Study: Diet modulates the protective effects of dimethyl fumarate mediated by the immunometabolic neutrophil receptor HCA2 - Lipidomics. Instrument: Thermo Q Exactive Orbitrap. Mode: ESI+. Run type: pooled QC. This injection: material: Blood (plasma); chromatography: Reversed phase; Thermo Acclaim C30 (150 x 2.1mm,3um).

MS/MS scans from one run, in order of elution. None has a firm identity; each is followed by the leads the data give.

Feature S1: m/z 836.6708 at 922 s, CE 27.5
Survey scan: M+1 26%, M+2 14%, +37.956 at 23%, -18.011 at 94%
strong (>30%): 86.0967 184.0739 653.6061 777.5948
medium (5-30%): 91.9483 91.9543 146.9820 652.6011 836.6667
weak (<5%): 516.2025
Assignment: Likely the lipid SM 42:2;O2 (C47H93N2O6P, [M+Na]+). The selected precursor is its M+1 isotope peak.

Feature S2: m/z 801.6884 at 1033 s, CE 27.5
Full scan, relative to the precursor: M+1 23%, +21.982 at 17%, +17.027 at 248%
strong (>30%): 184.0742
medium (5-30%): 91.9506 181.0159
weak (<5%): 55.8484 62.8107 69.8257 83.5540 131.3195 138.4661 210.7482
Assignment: Tentative composition C46H94N2O6P+.
Peaks: 184.0742: C5H15NO4P+

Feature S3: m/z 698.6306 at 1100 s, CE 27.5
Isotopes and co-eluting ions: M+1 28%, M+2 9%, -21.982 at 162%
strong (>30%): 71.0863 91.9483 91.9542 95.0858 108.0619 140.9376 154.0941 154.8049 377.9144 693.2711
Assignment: Composition C42H84NO6+; not identified further. A better scan would help confirm this. Much of the strong signal is not assigned to this ion.

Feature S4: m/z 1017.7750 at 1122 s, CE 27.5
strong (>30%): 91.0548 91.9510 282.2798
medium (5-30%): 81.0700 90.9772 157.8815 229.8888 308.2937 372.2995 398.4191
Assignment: Tentative composition C67H102NO6+. The selected precursor is its M+1 isotope peak.

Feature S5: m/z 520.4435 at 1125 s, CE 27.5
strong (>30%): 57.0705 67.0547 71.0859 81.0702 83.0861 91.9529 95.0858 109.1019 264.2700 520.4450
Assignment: Tentative composition C33H59O4+. The selected precursor is its M+1 isotope peak.

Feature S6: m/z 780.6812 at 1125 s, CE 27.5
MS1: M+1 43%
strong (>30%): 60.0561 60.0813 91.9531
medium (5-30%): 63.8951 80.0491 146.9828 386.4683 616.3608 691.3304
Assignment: Small ions: 80.0491 C5H6N+, 60.0813 C3H10N+.

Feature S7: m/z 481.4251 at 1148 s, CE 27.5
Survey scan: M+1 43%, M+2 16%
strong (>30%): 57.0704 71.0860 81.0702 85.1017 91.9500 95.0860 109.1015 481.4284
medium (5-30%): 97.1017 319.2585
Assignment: Tentative composition C30H57O4+.
Peaks: 481.4284: C30H57O4+ (precursor); 109.1015: C8H13+; 97.1017: C7H13+; 95.0860: C7H11+; 85.1017: C6H13+; 81.0702: C6H9+; 71.0860: C5H11+; 57.0704: C4H9+

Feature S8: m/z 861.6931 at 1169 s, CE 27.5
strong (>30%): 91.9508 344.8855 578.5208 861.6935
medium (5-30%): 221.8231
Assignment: Composition C54H94NaO6+; not identified further. A better scan would help confirm this. Much of the strong signal is not assigned to this ion. The spectrum may be mixed.
